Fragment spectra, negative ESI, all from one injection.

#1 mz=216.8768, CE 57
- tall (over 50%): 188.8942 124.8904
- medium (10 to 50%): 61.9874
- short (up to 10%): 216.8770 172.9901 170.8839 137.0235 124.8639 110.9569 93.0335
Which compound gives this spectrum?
Reads as inorganic or metal-containing ion. (p = 0.80). Observed at 0.6 min.

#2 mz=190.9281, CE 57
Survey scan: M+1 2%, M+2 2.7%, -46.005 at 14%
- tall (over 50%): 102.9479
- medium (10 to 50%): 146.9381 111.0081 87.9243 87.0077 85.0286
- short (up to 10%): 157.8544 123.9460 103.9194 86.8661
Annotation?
Reads as inorganic or metal-containing ion. (p = 0.80). Observed at 0.7 min.

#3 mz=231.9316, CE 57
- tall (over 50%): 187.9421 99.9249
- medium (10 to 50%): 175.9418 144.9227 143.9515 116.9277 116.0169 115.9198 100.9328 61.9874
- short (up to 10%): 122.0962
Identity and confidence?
Reads as inorganic or metal-containing ion. (p = 0.80). Observed at 0.7 min.

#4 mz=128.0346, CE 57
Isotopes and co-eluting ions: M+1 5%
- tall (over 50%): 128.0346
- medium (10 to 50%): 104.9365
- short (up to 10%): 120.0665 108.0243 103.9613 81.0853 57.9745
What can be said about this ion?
Best ion formula, uncertain: C5H6NO3-. This scan alone may not settle the call. Observed at 0.7 min.

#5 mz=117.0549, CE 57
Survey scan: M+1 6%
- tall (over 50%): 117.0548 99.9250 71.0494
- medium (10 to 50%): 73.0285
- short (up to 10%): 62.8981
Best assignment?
Composition C5H9O3-; not identified further. Observed at 0.7 min.

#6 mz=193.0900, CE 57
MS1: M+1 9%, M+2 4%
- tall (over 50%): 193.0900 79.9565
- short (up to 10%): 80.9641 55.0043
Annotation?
Tentatively octane-1-sulfonic acid, CCCCCCCCS(=O)(=O)O (C8H18O3S, [M-H]-). Class: Organic sulfonic acids and derivatives. (p = 0.69). Observed at 0.7 min.
Assigned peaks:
  80.9641 HO3S-
  193.0900 C8H17O3S- precursor
Possible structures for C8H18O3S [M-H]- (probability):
  69% octane-1-sulfonic acid, CCCCCCCCS(=O)(=O)O
  31% none of these

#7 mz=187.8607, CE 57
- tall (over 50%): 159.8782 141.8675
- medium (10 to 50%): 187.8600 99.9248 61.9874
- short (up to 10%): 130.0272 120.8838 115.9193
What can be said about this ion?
Reads as inorganic or metal-containing ion. (p = 0.80). Observed at 0.7 min.

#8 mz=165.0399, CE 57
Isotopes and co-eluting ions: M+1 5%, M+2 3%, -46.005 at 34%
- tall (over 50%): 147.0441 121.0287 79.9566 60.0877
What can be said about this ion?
Best ion formula, uncertain: C5H9O6-. Much of the strong signal is not assigned to this ion. Observed at 0.7 min.

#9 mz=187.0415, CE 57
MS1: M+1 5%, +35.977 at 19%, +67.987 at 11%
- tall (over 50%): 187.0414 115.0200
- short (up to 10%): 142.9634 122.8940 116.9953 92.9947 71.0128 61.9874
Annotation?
Ranked ion formulas (unconfirmed): C8H11O3S- 0.17. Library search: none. Observed at 0.7 min.

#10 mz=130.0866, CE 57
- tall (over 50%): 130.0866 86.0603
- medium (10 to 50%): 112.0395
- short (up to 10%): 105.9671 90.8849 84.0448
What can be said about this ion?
Best ion formula, uncertain: C6H12NO2-. (p = 0.70) The spectrum may be mixed. Observed at 0.7 min.
Assigned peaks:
  84.0448 C4H6NO-
  86.0603 C4H8NO-
  130.0866 C6H12NO2- precursor

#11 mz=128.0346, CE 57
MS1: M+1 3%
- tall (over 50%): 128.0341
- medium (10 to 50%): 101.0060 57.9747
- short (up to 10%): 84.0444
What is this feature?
Best ion formula, uncertain: C5H6NO3-. This scan alone may not settle the call. Observed at 0.7 min.

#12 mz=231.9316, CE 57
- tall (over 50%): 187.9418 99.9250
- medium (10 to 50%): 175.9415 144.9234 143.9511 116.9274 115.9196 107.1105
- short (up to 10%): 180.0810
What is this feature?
Reads as inorganic or metal-containing ion. (p = 0.80). Observed at 0.8 min.

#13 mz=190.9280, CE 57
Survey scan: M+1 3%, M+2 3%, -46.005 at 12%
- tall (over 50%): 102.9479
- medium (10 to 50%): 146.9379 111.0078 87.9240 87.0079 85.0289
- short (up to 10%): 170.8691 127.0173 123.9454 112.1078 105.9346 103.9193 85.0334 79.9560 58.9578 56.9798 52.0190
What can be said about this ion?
Reads as inorganic or metal-containing ion. (p = 0.80). Observed at 0.8 min.

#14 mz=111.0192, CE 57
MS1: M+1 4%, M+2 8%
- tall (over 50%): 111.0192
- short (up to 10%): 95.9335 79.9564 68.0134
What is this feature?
C4H3N2O2-; most likely C4H4N2O2 as [M-H]-. No structure assigned. Observed at 0.8 min.

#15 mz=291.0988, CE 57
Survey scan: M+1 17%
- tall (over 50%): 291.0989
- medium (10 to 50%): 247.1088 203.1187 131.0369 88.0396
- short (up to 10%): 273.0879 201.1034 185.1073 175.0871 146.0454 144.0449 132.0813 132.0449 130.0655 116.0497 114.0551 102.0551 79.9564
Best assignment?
Best ion formula, uncertain: C14H15N2O5-. (p = 0.56). Observed at 0.8 min.
Assigned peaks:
  88.0396 C3H6NO2-
  102.0551 C4H8NO2-
  114.0551 C5H8NO2-
  116.0497 C8H6N-
  130.0655 C9H8N-
  132.0449 C8H6NO-
  132.0813 C9H10N-
  144.0449 C9H6NO-
  146.0454 C5H8NO4-
  175.0871 C10H11N2O-
  185.1073 C12H13N2-
  201.1034 C12H13N2O-
  203.1187 C12H15N2O-
  247.1088 C13H15N2O3-
  273.0879 C14H13N2O4-
  291.0989 C14H15N2O5- precursor

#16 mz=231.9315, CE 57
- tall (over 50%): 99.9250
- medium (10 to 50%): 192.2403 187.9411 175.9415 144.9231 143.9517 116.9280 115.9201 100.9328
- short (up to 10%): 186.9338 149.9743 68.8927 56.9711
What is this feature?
Reads as inorganic or metal-containing ion. (p = 0.80). Observed at 0.8 min.

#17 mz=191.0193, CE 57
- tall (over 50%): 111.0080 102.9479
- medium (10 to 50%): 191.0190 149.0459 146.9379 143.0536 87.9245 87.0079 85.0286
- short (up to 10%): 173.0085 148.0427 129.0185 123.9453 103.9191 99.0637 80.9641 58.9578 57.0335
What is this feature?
[M-H]- of C6H8O7, probably Citric acid, O=C(O)CC(O)(CC(=O)O)C(=O)O. Much of the strong signal is not assigned to this ion. The spectrum may be mixed. Observed at 0.8 min.

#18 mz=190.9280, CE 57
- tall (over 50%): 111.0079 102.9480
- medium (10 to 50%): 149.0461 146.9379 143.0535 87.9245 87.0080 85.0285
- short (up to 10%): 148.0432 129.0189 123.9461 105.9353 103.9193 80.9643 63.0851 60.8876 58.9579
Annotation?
Reads as inorganic or metal-containing ion. (p = 0.80) The spectrum may be mixed. Observed at 0.8 min.

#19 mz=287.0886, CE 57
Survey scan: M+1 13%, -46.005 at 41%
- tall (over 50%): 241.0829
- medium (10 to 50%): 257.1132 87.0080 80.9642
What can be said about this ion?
Best ion formula, uncertain: C9H20O8P-. (p = 0.54). Observed at 0.8 min.
Assigned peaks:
  87.0080 C3H3O3-
  241.0829 C8H18O6P-

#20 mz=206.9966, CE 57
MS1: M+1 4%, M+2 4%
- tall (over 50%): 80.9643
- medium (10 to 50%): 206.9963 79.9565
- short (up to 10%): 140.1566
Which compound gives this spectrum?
C6H7O6S-; most likely C6H8O6S as [M-H]-. No structure assigned. (p = 0.73). Observed at 0.9 min.
Assigned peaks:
  80.9643 HO3S-
  206.9963 C6H7O6S- precursor
Possible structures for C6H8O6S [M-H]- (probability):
  14% 2-(2,5-dioxooxolan-3-yl)ethanesulfonic acid, O=C1CC(CCS(=O)(=O)O)C(=O)O1
  7% furaneol sulfate, CC1=C(OS(=O)(=O)O)C(=O)C(C)O1
  7% 2,7-dioxooxepane-4-sulfonic acid, O=C1CCC(S(=O)(=O)O)CC(=O)O1
  3% 3-ethyl-2,5-dioxooxolane-3-sulfonic acid, CCC1(S(=O)(=O)O)CC(=O)OC1=O
  69% none of these

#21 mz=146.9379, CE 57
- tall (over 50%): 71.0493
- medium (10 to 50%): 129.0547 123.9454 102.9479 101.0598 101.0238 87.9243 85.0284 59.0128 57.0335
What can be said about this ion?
Formula: undetermined. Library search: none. The spectrum may be mixed. Observed at 0.9 min.

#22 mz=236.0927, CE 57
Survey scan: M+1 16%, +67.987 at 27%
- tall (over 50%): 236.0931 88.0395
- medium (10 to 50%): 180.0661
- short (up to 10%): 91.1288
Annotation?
C12H14NO4-; most likely C12H15NO4 as [M-H]-. No structure assigned. (p = 0.81). Observed at 0.9 min.
Assigned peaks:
  88.0395 C3H6NO2-
  180.0661 C9H10NO3-
  236.0931 C12H14NO4- precursor
Possible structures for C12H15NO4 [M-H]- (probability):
  26% 2-[[2-(4-methoxyphenyl)acetyl]amino]propanoic acid, COc1ccc(CC(=O)NC(C)C(=O)O)cc1
  8% 3-(2-(4-methoxyphenyl)acetamido)propanoic acid, COc1ccc(CC(=O)NCCC(=O)O)cc1
  5% 1-carboxyethylphenylalanine, CC(NC(Cc1ccccc1)C(=O)O)C(=O)O
  4% N-lactoyl-phenylalanine, CC(O)C(=O)NC(Cc1ccccc1)C(=O)O
  3% 2-[[2-(3-methoxyphenyl)acetyl]amino]propanoic acid, COc1cccc(CC(=O)NC(C)C(=O)O)c1
  54% none of these

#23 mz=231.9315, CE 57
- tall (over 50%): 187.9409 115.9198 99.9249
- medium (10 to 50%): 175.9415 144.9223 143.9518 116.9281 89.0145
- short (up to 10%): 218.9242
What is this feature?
Reads as inorganic or metal-containing ion. (p = 0.80). Observed at 0.9 min.

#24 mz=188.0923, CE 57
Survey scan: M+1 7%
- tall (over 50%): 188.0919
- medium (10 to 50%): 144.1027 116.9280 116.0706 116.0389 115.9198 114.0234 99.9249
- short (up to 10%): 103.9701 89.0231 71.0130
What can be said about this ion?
C8H14NO4-; most likely C8H15NO4 as [M-H]-. No structure assigned. Observed at 0.9 min.

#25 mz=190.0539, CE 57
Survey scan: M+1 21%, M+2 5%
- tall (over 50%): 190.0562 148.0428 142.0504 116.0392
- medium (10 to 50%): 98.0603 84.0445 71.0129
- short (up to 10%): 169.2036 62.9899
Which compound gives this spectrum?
Mass differences fit C2H2O to 148.0428, CH4S to 142.0504. Formula: undetermined. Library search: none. Observed at 0.9 min.

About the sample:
Instrument: Thermo Q Exactive HF hybrid Orbitrap
Material: bacterial growth medium
Medium: Brain Heart Infusion
Dose: 20 µM
Run type: medium control
This injection: sample source: bacterial growth media; chromatography: HILIC; ACQUITY UPLC BEH Amide (150 x 2.1mm,1.7um)
Project: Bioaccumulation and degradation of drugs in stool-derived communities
